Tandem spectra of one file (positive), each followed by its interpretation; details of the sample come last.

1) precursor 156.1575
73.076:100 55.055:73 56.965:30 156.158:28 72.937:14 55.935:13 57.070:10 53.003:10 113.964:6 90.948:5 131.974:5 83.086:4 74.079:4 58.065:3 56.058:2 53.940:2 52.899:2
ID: No confident formula. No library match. RT = 4.9 min

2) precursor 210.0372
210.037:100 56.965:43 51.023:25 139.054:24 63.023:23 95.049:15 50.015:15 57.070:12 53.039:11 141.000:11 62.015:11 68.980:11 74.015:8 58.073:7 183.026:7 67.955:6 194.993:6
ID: Precursor loses HCN to 183.026. Low-mass fragments fit 53.039 C4H5+, 51.023 C4H3+. No confident formula. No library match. RT = 6.5 min

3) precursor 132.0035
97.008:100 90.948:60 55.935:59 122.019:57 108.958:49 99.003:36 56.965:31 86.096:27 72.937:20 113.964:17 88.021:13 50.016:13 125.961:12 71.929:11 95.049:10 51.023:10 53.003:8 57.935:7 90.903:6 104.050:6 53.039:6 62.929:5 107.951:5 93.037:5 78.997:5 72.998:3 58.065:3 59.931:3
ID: No confident formula. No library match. RT = 4.9 min

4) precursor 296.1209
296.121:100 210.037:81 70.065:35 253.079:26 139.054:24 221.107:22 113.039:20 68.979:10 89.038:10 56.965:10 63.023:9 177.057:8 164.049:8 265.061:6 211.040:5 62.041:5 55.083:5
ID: [M+H]+ of C17H17N3S, probably c1ccc2c(c1)N=C(N1CCNCC1)c1ccccc1S2. Likely class: Benzothiazepines. Confidence 0.72. RT = 7.4 min.
Candidates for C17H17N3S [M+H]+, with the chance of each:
72% c1ccc2c(c1)N=C(N1CCNCC1)c1ccccc1S2
28% not listed
Fragment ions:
296.121 = C17H18N3S+ (precursor)
253.079 = C15H13N2S+
221.107 = C15H13N2+
210.037 = C13H8NS+ from *C1=Nc2ccccc2Sc2ccccc21
177.057 = C13H7N+•
139.054 = C11H7+
113.039 = C9H5+
89.038 = C7H5+
70.065 = C4H8N+
68.979 = C3HS+
63.023 = C5H3+

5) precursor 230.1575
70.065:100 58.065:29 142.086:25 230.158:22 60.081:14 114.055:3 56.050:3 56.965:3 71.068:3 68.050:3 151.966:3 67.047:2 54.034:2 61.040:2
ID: Ion formula C11H21N2O3+; adduct and structure open. What was isolated is the M+1 isotope of that ion. Confidence 0.98. RT = 1.8 min

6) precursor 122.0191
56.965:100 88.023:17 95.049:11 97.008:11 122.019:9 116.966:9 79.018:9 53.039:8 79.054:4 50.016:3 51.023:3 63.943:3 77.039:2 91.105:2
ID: No confident formula. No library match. RT = 4.8 min

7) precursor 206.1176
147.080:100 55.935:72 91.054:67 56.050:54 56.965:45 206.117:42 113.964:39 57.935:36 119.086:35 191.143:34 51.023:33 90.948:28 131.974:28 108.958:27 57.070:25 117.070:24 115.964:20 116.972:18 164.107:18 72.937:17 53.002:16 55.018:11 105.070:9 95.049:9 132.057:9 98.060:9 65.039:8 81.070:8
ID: Tentative composition C12H16NO2+. This spectrum alone may not be enough to confirm it. Confidence 0.77. RT = 8.9 min.
Fragment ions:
206.117 = C12H16NO2+ (precursor)
164.107 = C10H14NO+
147.080 = C10H11O+
119.086 = C9H11+
117.070 = C9H9+
105.070 = C8H9+
98.060 = C5H8NO+
95.049 = C6H7O+
91.054 = C7H7+
81.070 = C6H9+
65.039 = C5H5+
57.070 = C4H9+
56.050 = C3H6N+
55.018 = C3H3O+
53.002 = C3HO+
51.023 = C4H3+

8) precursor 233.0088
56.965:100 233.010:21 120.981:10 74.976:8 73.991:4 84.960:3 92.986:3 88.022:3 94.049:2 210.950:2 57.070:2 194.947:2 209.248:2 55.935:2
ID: Likely inorganic or metal-containing ion. Confidence 0.80. RT = 2.1 min

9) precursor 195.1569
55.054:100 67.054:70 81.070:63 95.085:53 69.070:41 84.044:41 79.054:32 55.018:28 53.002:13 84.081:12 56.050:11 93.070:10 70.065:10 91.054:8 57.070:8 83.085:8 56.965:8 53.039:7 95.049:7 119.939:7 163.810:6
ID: Ion formula C12H20NO+; adduct and structure open. What was isolated is the M+1 isotope of that ion. Confidence 0.94. RT = 3.4 min

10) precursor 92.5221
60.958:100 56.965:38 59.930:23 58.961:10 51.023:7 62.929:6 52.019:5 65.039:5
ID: No confident formula. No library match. RT = 4.5 min

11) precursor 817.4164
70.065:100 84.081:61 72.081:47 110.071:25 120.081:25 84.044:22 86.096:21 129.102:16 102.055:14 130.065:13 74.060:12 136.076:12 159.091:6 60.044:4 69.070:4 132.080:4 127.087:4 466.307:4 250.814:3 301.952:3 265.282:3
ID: Low-mass fragments fit 159.091 C10H11N2+, 136.076 C8H10NO+, 130.065 C9H8N+, 120.081 C8H10N+, 102.055 C4H8NO2+, 86.096 C5H12N+, 84.081 C5H10N+, 84.044 C4H6NO+, 74.060 C3H8NO+, 72.081 C4H10N+, 70.065 C4H8N+. No confident formula. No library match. RT = 7.7 min

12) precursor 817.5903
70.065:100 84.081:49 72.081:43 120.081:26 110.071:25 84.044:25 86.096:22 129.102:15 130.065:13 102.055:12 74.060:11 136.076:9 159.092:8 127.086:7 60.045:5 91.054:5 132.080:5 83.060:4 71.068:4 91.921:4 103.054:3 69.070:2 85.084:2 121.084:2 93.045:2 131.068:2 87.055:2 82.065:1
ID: Low-mass fragments fit 159.092 C10H11N2+, 136.076 C8H10NO+, 132.080 C9H10N+, 130.065 C9H8N+, 129.102 C6H13N2O+, 127.086 C6H11N2O+, 120.081 C8H10N+, 110.071 C5H8N3+, 102.055 C4H8NO2+, 91.054 C7H7+, 86.096 C5H12N+, 84.081 C5H10N+, 84.044 C4H6NO+, 74.060 C3H8NO+, 72.081 C4H10N+, 70.065 C4H8N+, 60.045 C2H6NO+. No confident formula. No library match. RT = 7.7 min

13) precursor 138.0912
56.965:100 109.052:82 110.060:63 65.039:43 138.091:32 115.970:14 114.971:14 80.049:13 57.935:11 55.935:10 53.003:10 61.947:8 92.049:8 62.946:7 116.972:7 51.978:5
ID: Ion formula C8H12NO+; adduct and structure open. This scan alone may not settle the call. Confidence 0.96. RT = 4.6 min.
Fragment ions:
138.091 = C8H12NO+ (precursor)
110.060 = C6H8NO+
109.052 = C6H7NO+•
92.049 = C6H6N+
80.049 = C5H6N+
65.039 = C5H5+
53.003 = C3HO+

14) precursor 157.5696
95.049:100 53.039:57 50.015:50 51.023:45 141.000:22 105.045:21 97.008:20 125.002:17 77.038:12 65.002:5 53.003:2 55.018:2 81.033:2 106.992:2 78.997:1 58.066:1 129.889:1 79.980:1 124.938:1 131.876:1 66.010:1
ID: No confident formula. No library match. RT = 7.4 min

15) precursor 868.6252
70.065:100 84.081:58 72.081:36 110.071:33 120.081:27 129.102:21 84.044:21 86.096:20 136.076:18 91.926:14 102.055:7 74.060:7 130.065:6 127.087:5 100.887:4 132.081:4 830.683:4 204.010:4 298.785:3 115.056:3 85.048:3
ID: Low-mass fragments fit 136.076 C8H10NO+, 130.065 C9H8N+, 129.102 C6H13N2O+, 120.081 C8H10N+, 110.071 C5H8N3+, 102.055 C4H8NO2+, 86.096 C5H12N+, 84.081 C5H10N+, 84.044 C4H6NO+, 74.060 C3H8NO+, 72.081 C4H10N+, 70.065 C4H8N+. No confident formula. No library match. RT = 7.7 min

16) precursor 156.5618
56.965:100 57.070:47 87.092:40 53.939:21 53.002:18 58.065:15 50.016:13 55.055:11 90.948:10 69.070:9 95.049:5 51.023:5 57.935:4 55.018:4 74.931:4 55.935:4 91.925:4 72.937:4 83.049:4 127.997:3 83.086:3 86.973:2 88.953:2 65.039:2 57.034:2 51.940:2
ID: No confident formula. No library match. RT = 4.8 min

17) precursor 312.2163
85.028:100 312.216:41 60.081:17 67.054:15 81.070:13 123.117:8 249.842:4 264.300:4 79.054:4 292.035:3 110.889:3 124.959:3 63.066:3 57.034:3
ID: Ion formula C17H30NO4+; adduct and structure open. Confidence 1.00. RT = 7.9 min.
Fragment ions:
312.216 = C17H30NO4+ (precursor)
123.117 = C9H15+
85.028 = C4H5O2+
81.070 = C6H9+
67.054 = C5H7+
60.081 = C3H10N+

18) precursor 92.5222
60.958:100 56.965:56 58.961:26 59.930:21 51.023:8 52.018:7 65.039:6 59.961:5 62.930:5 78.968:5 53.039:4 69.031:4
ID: No confident formula. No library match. RT = 4.1 min

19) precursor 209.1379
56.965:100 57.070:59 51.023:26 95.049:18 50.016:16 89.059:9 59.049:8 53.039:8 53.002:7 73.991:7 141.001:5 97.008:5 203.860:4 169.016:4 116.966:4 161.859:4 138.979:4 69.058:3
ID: Low-mass fragments fit 89.059 C4H9O2+, 59.049 C3H7O+, 57.070 C4H9+, 53.039 C4H5+, 51.023 C4H3+. No confident formula. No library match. RT = 4.3 min

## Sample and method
Organism: Homo sapiens
Instrument: Q Exactive
Sample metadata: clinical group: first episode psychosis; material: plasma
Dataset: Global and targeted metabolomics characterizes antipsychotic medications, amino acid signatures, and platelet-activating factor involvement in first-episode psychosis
